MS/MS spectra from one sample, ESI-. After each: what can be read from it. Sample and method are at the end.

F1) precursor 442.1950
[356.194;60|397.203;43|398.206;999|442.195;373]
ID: Ion formula C25H29O7-; adduct and structure open. What was isolated is the M+1 isotope of that ion.

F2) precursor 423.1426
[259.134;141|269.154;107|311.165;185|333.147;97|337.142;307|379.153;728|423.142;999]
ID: Ion C22H24NaO7-, likely [M+Na-2H]- of C22H26O7; structure open. Another ion of the same compound would help confirm this. (p = 0.83).
Peak assignments: 423.142: C22H24NaO7- precursor; 379.153: C21H24NaO5- loss of CO2; 337.142: C19H22NaO4- loss of C3H2O3; 333.147: C20H22NaO3- loss of C2H2O4; 311.165: C20H23O3- loss of C2HNaO4; 269.154: C18H21O2- loss of C4H3NaO5; 259.134: C16H19O3- loss of C6H5NaO4

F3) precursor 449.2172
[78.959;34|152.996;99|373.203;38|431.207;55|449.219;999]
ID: Tentative composition C24H33O8-. Another ion of the same compound would help confirm this.

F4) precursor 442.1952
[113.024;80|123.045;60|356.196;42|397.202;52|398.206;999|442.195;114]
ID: Ion formula C25H29O7-; adduct and structure open. What was isolated is the M+1 isotope of that ion.

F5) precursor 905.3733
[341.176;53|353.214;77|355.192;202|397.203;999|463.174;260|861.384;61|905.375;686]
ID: Tentative composition C50H58NaO14-. Another ion of the same compound would help confirm this. (p = 0.73).
Peak assignments: 905.375: C50H58NaO14- precursor; 861.384: C49H58NaO12- loss of CO2; 463.174: C25H28NaO7-; 397.203: C24H29O5-; 355.192: C22H27O4-; 341.176: C21H25O4-

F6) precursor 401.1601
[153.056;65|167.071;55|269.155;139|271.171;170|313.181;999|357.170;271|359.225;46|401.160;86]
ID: Ion C22H25O7-, likely [M-H]- of C22H26O7; structure open. (p = 0.89).
Peak assignments: 401.160: C22H25O7- precursor; 357.170: C21H25O5- loss of CO2; 313.181: C20H25O3- loss of C2O4; 271.171: C18H23O2- loss of C4H2O5; 269.155: C18H21O2- loss of C4H4O5; 167.071: C9H11O3-; 153.056: C8H9O3-

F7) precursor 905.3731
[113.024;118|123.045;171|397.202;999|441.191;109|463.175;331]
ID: Tentative composition C50H58NaO14-. Another ion of the same compound would help confirm this. (p = 0.74).
Peak assignments: 463.175: C25H28NaO7-; 441.191: C25H29O7-; 397.202: C24H29O5-; 123.045: C7H7O2-; 113.024: C5H5O3-

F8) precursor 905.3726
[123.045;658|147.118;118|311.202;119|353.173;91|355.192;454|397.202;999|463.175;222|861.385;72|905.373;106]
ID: Tentative composition C50H58NaO14-. Another ion of the same compound would help confirm this. (p = 0.75).
Peak assignments: 905.373: C50H58NaO14- precursor; 861.385: C49H58NaO12- loss of CO2; 463.175: C25H28NaO7-; 397.202: C24H29O5-; 355.192: C22H27O4-; 353.173: C20H26NaO4-; 311.202: C21H27O2-; 147.118: C11H15-; 123.045: C7H7O2-

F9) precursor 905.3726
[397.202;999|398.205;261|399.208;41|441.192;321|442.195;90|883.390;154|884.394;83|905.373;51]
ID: Tentative composition C50H58NaO14-. Another ion of the same compound would help confirm this. (p = 0.75).
Peak assignments: 905.373: C50H58NaO14- precursor; 441.192: C25H29O7-; 397.202: C24H29O5-

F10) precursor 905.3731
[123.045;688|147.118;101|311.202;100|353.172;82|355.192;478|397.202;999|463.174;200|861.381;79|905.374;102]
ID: Tentative composition C50H58NaO14-. Another ion of the same compound would help confirm this. (p = 0.74).
Peak assignments: 905.374: C50H58NaO14- precursor; 861.381: C49H58NaO12- loss of CO2; 463.174: C25H28NaO7-; 397.202: C24H29O5-; 355.192: C22H27O4-; 311.202: C21H27O2-; 147.118: C11H15-; 123.045: C7H7O2-

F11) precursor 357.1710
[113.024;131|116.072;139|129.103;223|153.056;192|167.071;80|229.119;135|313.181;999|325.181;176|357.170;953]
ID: Ion C21H25O5-, likely [M-H]- of C21H26O5; structure open. (p = 0.71).
Peak assignments: 357.170: C21H25O5- precursor; 313.181: C20H25O3- loss of CO2; 167.071: C9H11O3- loss of C12H14O2; 153.056: C8H9O3-; 113.024: C5H5O3-

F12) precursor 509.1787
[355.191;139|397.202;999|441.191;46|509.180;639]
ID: Ion C26H30NaO9-, likely [M-H+HCOONa]- of C25H30O7; structure open. Another ion of the same compound would help confirm this. (p = 0.87).
Peak assignments: 509.180: C26H30NaO9- precursor; 441.191: C25H29O7- loss of CHNaO2; 397.202: C24H29O5- loss of C2HNaO4; 355.191: C22H27O4- loss of C4H3NaO5

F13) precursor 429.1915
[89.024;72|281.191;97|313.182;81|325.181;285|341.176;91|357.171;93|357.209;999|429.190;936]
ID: Tentative composition C24H29O7-.

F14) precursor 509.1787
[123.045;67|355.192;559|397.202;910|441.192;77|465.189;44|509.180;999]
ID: Ion C26H30NaO9-, likely [M-H+HCOONa]- of C25H30O7; structure open. Another ion of the same compound would help confirm this. (p = 0.87).
Peak assignments: 509.180: C26H30NaO9- precursor; 465.189: C25H30NaO7- loss of CO2; 441.192: C25H29O7- loss of CHNaO2; 397.202: C24H29O5- loss of C2HNaO4; 355.192: C22H27O4- loss of C4H3NaO5; 123.045: C7H7O2-

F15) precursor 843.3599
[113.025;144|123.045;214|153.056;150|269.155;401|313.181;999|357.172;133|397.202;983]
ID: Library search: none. No confident formula. Fragments with one fitting formula: 153.056 C8H9O3-, 123.045 C7H7O2-, 113.025 C5H5O3-.
